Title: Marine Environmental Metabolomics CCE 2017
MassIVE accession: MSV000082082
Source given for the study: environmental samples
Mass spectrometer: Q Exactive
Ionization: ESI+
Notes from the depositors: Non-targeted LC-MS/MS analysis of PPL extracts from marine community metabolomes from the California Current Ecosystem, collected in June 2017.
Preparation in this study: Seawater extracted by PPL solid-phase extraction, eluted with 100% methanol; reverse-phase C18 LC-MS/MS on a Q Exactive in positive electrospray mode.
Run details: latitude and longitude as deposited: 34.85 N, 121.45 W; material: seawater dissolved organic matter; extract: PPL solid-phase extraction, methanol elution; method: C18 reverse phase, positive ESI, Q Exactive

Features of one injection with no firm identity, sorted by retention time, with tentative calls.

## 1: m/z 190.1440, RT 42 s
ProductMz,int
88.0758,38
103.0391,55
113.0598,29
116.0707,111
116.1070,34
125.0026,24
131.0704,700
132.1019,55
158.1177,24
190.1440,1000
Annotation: Low-mass fragments fit 132.1019 C6H14NO2+, 131.0704 C6H11O3+, 116.0707 C5H10NO2+, 103.0391 C4H7O3+, 88.0758 C4H10NO+. Formula: undetermined. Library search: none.

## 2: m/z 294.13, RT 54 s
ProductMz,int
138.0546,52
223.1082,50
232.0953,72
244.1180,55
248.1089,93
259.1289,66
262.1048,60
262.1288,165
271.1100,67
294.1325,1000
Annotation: Formula: undetermined. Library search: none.

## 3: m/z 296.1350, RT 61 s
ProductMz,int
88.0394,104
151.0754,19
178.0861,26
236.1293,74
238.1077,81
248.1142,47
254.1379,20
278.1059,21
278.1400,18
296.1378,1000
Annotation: Low-mass fragments fit 88.0394 C3H6NO2+. Formula: undetermined. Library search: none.

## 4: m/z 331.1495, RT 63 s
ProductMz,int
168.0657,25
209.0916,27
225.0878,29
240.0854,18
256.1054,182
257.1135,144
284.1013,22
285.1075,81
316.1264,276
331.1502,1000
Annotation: Low-mass fragments fit 168.0657 C8H10NO3+. Formula: undetermined. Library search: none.

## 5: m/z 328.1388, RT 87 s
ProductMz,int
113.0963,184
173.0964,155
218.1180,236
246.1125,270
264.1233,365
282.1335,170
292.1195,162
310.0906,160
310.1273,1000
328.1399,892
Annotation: Low-mass fragments fit 113.0963 C7H13O+. Formula: undetermined. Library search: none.

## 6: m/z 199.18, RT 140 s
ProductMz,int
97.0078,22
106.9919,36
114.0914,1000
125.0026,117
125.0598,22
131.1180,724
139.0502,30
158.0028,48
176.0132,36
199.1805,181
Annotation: Low-mass fragments fit 131.1180 C6H15N2O+, 114.0914 C6H12NO+. Formula: undetermined. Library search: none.

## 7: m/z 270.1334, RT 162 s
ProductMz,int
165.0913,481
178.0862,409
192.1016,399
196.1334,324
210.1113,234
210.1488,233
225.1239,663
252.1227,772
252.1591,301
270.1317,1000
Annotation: Formula: undetermined. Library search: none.

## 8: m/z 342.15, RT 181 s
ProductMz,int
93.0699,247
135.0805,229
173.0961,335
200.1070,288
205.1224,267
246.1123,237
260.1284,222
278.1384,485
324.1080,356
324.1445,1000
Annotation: Low-mass fragments fit 135.0805 C9H11O+, 93.0699 C7H9+. Formula: undetermined. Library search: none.

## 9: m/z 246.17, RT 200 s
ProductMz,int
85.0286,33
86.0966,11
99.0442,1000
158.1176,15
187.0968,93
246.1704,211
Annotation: Low-mass fragments fit 99.0442 C5H7O2+. Formula: undetermined. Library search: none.

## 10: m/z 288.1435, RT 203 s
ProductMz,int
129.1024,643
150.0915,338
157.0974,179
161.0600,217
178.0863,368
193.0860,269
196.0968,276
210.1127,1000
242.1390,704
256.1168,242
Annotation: Low-mass fragments fit 150.0915 C9H12NO+, 129.1024 C6H13N2O+. Formula: undetermined. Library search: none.

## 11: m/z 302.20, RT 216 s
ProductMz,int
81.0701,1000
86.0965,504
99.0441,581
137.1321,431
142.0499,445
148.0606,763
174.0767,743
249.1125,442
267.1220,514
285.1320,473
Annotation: Low-mass fragments fit 137.1321 C10H17+, 99.0441 C5H7O2+, 86.0965 C5H12N+, 81.0701 C6H9+. Commonly read as 86.0965 (leucine or isoleucine immonium), though other structures fit. Formula: undetermined. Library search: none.

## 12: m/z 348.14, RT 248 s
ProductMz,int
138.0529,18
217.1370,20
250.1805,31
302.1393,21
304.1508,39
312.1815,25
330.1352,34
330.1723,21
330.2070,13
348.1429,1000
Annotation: Formula: undetermined. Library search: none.

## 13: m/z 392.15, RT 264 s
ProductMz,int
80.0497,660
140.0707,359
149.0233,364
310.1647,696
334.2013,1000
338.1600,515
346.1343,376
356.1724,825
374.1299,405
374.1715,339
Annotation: Low-mass fragments fit 140.0707 C7H10NO2+, 80.0497 C5H6N+. Formula: undetermined. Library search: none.

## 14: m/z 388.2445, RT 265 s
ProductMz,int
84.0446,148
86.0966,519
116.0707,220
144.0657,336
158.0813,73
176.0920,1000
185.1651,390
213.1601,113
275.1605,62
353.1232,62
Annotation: Low-mass fragments fit 158.0813 C7H12NO3+, 144.0657 C6H10NO3+, 116.0707 C5H10NO2+, 86.0966 C5H12N+, 84.0446 C4H6NO+. Commonly read as 86.0966 (leucine or isoleucine immonium), though other structures fit. Formula: undetermined. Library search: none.

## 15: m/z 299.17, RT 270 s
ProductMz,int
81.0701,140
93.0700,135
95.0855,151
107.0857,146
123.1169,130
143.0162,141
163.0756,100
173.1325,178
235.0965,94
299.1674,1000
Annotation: Low-mass fragments fit 95.0855 C7H11+, 93.0700 C7H9+, 81.0701 C6H9+. Formula: undetermined. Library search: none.

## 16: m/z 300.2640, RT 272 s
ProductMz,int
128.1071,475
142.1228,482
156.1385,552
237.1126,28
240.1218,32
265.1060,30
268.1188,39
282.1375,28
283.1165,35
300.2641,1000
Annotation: Low-mass fragments fit 156.1385 C9H18NO+, 142.1228 C8H16NO+, 128.1071 C7H14NO+. Formula: undetermined. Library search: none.

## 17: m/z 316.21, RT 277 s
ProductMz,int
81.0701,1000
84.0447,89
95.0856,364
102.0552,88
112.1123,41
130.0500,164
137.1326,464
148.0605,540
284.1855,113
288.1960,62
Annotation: Low-mass fragments fit 137.1326 C10H17+, 130.0500 C5H8NO3+, 102.0552 C4H8NO2+, 95.0856 C7H11+, 84.0447 C4H6NO+, 81.0701 C6H9+. Formula: undetermined. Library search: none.

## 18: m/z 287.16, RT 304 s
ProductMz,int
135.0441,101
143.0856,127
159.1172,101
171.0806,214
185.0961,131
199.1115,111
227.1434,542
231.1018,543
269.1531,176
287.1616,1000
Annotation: Formula: undetermined. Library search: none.

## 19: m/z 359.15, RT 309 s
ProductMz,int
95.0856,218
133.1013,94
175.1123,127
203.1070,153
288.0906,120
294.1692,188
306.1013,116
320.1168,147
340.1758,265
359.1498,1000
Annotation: Low-mass fragments fit 133.1013 C10H13+, 95.0856 C7H11+. Formula: undetermined. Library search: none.

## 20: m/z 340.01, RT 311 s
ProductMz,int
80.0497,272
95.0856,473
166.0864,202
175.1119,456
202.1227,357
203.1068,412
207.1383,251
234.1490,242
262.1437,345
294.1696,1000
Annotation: Low-mass fragments fit 95.0856 C7H11+, 80.0497 C5H6N+. Formula: undetermined. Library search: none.

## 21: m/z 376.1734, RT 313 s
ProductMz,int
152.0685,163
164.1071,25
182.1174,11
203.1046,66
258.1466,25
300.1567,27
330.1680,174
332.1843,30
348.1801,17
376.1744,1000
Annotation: Low-mass fragments fit 164.1071 C10H14NO+. Formula: undetermined. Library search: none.

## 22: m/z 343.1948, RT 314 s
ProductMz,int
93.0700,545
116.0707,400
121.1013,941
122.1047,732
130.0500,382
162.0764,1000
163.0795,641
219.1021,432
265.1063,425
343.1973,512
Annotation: Ion formula probably C17H28NO6+. What was isolated is the M+1 isotope of that ion.

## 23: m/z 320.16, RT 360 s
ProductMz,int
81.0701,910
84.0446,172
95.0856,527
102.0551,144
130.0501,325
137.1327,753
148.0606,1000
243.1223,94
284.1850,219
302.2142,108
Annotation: Low-mass fragments fit 137.1327 C10H17+, 130.0501 C5H8NO3+, 102.0551 C4H8NO2+, 95.0856 C7H11+, 84.0446 C4H6NO+, 81.0701 C6H9+. Commonly read as 84.0446 (glutamate or glutamine fragment), though other structures fit. Formula: undetermined. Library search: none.

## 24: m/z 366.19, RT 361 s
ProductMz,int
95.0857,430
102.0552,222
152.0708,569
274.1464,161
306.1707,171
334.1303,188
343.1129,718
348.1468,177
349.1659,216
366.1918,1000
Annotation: Low-mass fragments fit 152.0708 C8H10NO2+, 102.0552 C4H8NO2+, 95.0857 C7H11+. Formula: undetermined. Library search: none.

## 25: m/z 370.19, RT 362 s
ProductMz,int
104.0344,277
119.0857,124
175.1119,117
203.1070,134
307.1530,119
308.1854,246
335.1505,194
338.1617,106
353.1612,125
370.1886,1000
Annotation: Low-mass fragments fit 119.0857 C9H11+, 104.0344 C3H6NO3+. Formula: undetermined. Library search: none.

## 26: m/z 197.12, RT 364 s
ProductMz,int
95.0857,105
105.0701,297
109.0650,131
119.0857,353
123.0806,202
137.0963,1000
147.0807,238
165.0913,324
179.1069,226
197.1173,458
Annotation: Formula: undetermined. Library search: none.

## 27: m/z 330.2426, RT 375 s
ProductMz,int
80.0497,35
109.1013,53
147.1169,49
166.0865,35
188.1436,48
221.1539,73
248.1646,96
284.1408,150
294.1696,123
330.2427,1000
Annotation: Low-mass fragments fit 147.1169 C11H15+, 109.1013 C8H13+, 80.0497 C5H6N+. Formula: undetermined. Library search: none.

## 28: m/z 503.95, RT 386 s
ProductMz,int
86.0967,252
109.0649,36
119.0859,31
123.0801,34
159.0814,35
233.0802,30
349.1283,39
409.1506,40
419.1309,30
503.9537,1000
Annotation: Low-mass fragments fit 119.0859 C9H11+, 109.0649 C7H9O+, 86.0967 C5H12N+. Commonly read as 86.0967 (leucine or isoleucine immonium), though other structures fit. Formula: undetermined. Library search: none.

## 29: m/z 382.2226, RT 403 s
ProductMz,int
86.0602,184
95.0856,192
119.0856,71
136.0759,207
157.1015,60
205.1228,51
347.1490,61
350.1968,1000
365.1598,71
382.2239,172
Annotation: Low-mass fragments fit 136.0759 C8H10NO+, 119.0856 C9H11+, 95.0856 C7H11+, 86.0602 C4H8NO+. Commonly read as 136.0759 (tyrosine immonium), though other structures fit. Formula: undetermined. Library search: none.

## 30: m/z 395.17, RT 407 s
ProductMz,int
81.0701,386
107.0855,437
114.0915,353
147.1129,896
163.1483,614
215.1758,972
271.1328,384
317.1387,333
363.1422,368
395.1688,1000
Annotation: Low-mass fragments fit 163.1483 C12H19+, 147.1129 C6H15N2O2+, 114.0915 C6H12NO+, 107.0855 C8H11+, 81.0701 C6H9+. Formula: undetermined. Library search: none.

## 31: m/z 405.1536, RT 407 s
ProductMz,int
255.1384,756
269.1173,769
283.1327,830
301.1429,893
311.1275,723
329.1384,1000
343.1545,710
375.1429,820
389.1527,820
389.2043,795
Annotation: Reads as calcium adduct ion (CaC15H29N2O8+).

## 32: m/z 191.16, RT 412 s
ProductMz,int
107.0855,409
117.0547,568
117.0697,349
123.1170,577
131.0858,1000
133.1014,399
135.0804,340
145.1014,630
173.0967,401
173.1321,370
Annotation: Formula: undetermined. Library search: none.

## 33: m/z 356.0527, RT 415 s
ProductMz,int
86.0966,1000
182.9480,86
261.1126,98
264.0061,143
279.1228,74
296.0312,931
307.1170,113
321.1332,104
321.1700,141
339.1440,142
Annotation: Low-mass fragments fit 86.0966 C5H12N+. Commonly read as 86.0966 (leucine or isoleucine immonium), though other structures fit. Formula: undetermined. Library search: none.

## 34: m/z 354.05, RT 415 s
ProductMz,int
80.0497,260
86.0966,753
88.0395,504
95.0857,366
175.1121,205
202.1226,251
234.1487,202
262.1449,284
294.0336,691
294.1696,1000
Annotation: Low-mass fragments fit 95.0857 C7H11+, 88.0395 C3H6NO2+, 86.0966 C5H12N+, 80.0497 C5H6N+. Commonly read as 86.0966 (leucine or isoleucine immonium), though other structures fit. Formula: undetermined. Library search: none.
